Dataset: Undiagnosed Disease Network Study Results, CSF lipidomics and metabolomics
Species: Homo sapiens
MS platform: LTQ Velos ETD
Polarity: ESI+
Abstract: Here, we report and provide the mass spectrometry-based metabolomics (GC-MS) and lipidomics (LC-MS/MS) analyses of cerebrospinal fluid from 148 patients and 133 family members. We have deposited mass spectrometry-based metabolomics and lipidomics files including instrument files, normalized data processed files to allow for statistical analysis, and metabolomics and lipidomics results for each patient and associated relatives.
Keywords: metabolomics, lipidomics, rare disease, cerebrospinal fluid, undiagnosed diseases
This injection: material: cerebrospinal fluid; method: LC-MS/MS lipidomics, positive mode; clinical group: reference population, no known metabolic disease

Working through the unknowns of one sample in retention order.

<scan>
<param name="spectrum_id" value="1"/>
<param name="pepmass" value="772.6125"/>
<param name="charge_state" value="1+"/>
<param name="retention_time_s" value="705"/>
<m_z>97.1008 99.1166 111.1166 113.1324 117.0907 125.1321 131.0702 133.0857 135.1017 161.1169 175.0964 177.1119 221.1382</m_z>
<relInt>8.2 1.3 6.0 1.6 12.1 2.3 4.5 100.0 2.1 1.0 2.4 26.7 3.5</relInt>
<annotation>"C7H13+" "" "C8H15+" "" "C6H13O2+" "" "C6H11O3+" "C6H13O3+" "" "" "" "C8H17O4+" ""</annotation>
</scan>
Tentatively CCCCCCCCCCCCCCCCCCOCCOCCOCCOCCOCCOCCOCCOCCOCCOCCOCCO or a related isomer (C40H82O12, [M+NH4]+). Likely class: Organooxygen compounds.
Ranked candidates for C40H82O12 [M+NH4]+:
- CCCCCCCCCCCCCCCCCCOCCOCCOCCOCCOCCOCCOCCOCCOCCOCCOCCO: 60%
- other: 40%

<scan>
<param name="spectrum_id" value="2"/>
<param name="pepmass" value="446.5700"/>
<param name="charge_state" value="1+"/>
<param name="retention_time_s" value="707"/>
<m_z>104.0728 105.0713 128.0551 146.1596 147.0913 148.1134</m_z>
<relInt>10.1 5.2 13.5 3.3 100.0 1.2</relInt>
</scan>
Likely siloxane background ion. This scan alone may not settle the call.

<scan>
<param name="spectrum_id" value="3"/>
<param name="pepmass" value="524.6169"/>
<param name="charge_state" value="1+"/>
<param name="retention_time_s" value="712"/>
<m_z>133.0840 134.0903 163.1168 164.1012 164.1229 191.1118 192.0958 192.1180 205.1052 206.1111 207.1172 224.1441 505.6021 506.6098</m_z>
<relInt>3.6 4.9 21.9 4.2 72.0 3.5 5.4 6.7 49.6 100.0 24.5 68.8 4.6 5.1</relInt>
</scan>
Likely inorganic or metal-containing ion. This scan alone may not settle the call.

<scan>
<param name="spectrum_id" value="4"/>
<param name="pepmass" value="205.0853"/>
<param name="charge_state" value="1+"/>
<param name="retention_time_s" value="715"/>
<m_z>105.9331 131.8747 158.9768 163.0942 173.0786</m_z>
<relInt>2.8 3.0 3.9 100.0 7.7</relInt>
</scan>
Ion formula probably C12H13O3+.

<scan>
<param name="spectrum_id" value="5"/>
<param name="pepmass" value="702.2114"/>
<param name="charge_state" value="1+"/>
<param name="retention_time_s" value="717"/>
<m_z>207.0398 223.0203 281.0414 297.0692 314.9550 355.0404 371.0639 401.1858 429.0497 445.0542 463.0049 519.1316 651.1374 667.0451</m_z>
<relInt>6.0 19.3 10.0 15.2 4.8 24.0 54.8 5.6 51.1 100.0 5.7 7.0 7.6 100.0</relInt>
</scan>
Likely siloxane background ion. This scan alone may not settle the call.

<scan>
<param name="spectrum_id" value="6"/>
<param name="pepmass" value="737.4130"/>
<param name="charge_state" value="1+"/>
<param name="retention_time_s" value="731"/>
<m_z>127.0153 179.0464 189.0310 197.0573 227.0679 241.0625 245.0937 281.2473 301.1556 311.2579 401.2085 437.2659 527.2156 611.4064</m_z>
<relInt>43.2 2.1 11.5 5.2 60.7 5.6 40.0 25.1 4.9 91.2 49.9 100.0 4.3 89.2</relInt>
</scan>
Tentative formulas, best first: C36H67O11P2+ (score 0.26, explains 100%).

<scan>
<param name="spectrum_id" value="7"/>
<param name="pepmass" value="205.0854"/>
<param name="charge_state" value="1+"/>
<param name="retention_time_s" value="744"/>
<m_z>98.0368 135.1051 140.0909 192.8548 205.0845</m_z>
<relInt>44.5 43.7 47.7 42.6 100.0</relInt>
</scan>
Ion formula probably C12H13O3+.

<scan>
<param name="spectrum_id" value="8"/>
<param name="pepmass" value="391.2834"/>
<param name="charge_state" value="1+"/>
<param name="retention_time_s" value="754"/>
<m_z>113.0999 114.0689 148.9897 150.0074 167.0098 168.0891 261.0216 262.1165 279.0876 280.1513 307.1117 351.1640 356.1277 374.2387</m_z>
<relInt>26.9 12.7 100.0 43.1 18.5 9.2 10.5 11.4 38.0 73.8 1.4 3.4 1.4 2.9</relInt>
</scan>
Ion formula probably C24H39O4+. This scan alone may not settle the call. Some main peaks are unassigned, so the spectrum may be mixed.

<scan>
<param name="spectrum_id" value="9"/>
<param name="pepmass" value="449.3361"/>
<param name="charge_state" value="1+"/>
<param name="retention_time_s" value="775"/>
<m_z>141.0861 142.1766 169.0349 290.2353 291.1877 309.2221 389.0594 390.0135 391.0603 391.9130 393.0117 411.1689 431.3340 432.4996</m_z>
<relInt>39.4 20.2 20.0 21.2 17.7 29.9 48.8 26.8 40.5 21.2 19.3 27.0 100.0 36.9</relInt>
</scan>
Ion formula probably C26H45N2O4+. This scan alone may not settle the call. Some main peaks are unassigned, so the spectrum may be mixed.

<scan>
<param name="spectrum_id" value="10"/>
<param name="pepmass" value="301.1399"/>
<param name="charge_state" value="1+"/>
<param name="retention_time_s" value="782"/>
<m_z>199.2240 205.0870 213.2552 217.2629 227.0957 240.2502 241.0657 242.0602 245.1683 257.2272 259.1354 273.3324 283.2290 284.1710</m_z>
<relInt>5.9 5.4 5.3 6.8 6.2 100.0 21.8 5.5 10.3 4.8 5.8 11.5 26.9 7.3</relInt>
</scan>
Composition C16H22NaO4+; not identified further. This scan alone may not settle the call.

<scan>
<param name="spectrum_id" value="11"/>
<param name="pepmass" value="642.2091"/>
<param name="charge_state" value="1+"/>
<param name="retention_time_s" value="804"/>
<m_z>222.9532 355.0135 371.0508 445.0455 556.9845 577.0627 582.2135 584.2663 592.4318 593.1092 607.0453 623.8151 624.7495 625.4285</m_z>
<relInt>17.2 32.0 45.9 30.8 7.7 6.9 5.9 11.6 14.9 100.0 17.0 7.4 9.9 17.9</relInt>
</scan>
Likely siloxane background ion. This scan alone may not settle the call.

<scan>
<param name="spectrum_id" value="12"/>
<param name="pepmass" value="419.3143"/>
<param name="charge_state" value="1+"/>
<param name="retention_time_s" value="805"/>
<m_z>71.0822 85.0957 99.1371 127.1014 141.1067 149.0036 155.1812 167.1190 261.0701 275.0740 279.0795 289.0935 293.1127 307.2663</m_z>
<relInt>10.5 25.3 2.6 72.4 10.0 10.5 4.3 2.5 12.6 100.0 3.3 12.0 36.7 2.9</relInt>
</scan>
Composition C26H43O4+; not identified further. This scan alone may not settle the call. Some main peaks are unassigned, so the spectrum may be mixed.

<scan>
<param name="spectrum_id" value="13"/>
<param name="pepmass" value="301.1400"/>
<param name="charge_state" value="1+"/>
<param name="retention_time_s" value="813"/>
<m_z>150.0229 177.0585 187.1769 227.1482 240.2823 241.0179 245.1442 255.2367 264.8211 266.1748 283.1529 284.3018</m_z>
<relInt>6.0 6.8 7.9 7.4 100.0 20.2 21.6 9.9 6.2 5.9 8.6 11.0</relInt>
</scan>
Composition C16H22NaO4+; not identified further. This ion alone may not settle the call.

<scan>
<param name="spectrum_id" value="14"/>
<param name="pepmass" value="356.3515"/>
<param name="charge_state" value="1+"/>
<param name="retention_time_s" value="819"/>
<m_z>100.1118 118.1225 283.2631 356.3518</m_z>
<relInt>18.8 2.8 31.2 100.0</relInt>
<annotation>"C6H14N+" "C6H16NO+" "C18H35O2+ (C4H11N lost)" "precursor"</annotation>
</scan>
[M+H]+ of C22H45NO2; probably 2-(diethylamino)ethyl hexadecanoate, CCCCCCCCCCCCCCCC(=O)OCCN(CC)CC or a near isomer. Likely class: Fatty Acyls.
Ranked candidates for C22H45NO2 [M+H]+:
- 2-(diethylamino)ethyl hexadecanoate, CCCCCCCCCCCCCCCC(=O)OCCN(CC)CC: 75%
- other: 25%

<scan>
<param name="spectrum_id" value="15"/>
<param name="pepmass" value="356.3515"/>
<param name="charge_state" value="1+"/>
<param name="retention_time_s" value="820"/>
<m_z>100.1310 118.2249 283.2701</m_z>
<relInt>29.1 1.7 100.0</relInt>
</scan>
Composition C22H46NO2+; not identified further. This scan alone may not settle the call. Some main peaks are unassigned, so the spectrum may be mixed.

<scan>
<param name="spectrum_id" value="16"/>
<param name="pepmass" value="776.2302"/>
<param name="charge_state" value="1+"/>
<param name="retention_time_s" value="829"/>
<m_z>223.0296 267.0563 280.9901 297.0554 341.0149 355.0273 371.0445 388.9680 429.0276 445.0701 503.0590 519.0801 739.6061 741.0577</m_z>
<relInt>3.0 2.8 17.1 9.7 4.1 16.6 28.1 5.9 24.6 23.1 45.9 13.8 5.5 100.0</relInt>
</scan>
Likely siloxane background ion. This scan alone may not settle the call.

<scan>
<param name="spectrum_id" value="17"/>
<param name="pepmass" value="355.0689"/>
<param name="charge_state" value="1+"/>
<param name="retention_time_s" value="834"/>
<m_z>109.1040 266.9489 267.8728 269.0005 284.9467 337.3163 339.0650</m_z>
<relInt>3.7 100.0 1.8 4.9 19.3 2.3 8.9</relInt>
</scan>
Likely siloxane background ion. This scan alone may not settle the call.

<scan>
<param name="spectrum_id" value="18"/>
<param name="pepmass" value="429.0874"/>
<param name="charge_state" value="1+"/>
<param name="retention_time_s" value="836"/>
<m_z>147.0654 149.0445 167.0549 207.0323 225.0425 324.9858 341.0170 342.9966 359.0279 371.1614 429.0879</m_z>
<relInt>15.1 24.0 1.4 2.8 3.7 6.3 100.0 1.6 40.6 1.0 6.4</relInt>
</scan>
Likely siloxane background ion.

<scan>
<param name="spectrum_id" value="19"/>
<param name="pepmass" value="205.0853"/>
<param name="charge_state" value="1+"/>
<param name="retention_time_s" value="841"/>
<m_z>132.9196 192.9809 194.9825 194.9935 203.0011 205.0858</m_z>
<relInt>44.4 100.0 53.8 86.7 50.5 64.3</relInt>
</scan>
Composition C12H13O3+; not identified further. This scan alone may not settle the call.

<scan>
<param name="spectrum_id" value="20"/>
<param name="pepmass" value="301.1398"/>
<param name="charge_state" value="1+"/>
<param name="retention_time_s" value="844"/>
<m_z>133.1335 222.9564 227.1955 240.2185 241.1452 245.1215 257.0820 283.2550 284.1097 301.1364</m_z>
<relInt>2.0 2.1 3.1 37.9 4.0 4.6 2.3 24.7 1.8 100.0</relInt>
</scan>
Composition C16H22NaO4+; not identified further. This ion alone may not settle the call.

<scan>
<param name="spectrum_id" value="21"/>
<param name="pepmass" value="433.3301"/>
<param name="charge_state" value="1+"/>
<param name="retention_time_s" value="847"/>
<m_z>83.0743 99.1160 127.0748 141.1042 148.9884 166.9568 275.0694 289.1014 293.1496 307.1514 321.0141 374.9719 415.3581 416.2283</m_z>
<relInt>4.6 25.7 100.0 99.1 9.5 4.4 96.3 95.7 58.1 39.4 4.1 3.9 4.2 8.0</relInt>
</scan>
Ion formula probably C27H45O4+. This scan alone may not settle the call. Some main peaks are unassigned, so the spectrum may be mixed.

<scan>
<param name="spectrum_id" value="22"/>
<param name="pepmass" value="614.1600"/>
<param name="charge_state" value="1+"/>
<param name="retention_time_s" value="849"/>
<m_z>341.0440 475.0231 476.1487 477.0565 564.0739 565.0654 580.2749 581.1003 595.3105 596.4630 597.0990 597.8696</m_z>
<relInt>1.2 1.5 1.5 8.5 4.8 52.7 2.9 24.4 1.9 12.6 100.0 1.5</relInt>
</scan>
Likely siloxane background ion. This scan alone may not settle the call.

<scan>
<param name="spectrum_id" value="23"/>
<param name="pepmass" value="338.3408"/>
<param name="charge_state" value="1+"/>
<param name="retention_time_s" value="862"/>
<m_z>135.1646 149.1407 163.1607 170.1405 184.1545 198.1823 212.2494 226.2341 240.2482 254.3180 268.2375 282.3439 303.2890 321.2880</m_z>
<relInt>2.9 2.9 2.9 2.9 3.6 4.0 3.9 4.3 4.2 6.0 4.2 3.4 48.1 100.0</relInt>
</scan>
Ion formula probably C22H44NO+. This scan alone may not settle the call. Some main peaks are unassigned, so the spectrum may be mixed.

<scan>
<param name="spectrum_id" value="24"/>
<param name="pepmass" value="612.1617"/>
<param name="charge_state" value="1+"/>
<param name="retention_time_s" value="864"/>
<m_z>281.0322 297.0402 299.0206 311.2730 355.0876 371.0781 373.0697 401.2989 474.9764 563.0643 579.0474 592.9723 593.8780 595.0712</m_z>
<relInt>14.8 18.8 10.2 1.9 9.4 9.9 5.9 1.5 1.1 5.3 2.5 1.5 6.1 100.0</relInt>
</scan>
Likely siloxane background ion. This scan alone may not settle the call.

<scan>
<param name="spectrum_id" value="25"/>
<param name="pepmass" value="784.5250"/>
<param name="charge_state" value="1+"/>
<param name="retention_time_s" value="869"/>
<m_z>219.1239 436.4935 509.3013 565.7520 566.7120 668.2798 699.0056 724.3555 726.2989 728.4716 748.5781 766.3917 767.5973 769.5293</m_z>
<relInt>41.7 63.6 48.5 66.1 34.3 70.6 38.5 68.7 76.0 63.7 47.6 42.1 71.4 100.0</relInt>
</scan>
Ion formula probably C48H70N3O6+. This ion alone may not settle the call. Some main peaks are unassigned, so the spectrum may be mixed.

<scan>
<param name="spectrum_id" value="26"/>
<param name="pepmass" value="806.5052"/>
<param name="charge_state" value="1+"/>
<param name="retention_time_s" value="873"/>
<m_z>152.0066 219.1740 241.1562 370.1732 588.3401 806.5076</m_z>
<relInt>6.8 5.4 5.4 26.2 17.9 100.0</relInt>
<annotation>"C3H3N3NaO3+" "C15H23O+" "C15H22NaO+" "C18H25N3NaO4+" "C33H47N3NaO5+" "precursor"</annotation>
</scan>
Tentatively CC(C)Cc1cc(Cn2c(=O)n(Cc3cc(CC(C)C)c(O)c(C(C)(C)C)c3)c(=O)n(Cc3cc(CC(C)C)c(O)c(C(C)(C)C)c3)c2=O)cc(C(C)(C)C)c1O or a related isomer (C48H69N3O6, [M+Na]+). Likely class: Benzene and substituted derivatives.
Ranked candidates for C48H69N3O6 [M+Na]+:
- Irganox 3114, CC(C)(C)c1cc(Cn2c(=O)n(Cc3cc(C(C)(C)C)c(O)c(C(C)(C)C)c3)c(=O)n(Cc3cc(C(C)(C)C)c(O)c(C(C)(C)C)c3)c2=O)cc(C(C)(C)C)c1O: 30%
- CC(C)Cc1cc(Cn2c(=O)n(Cc3cc(CC(C)C)c(O)c(C(C)(C)C)c3)c(=O)n(Cc3cc(CC(C)C)c(O)c(C(C)(C)C)c3)c2=O)cc(C(C)(C)C)c1O: 3%
- other: 67%

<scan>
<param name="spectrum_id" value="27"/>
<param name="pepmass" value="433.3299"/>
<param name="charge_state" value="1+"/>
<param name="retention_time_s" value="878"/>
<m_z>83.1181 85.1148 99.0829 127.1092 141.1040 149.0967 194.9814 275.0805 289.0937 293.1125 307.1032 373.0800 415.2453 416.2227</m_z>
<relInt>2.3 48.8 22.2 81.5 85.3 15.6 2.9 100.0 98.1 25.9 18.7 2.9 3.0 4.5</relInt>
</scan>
Composition C27H45O4+; not identified further. This scan alone may not settle the call. Some main peaks are unassigned, so the spectrum may be mixed.

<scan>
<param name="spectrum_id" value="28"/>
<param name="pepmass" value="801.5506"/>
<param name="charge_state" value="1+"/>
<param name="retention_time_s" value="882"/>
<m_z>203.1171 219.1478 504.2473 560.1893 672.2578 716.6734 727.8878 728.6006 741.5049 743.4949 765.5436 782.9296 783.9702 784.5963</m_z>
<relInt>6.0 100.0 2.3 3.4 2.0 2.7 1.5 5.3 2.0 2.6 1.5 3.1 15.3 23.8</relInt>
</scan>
Ion formula probably C48H73N4O6+. This ion alone may not settle the call.

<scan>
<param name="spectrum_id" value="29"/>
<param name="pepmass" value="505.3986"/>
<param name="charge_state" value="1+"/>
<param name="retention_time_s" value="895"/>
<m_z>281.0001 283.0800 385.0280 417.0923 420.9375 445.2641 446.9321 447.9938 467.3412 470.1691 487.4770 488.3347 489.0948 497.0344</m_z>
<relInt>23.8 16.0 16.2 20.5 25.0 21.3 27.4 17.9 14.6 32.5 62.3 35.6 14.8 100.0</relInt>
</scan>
Ion formula probably C30H53N2O4+. This scan alone may not settle the call.
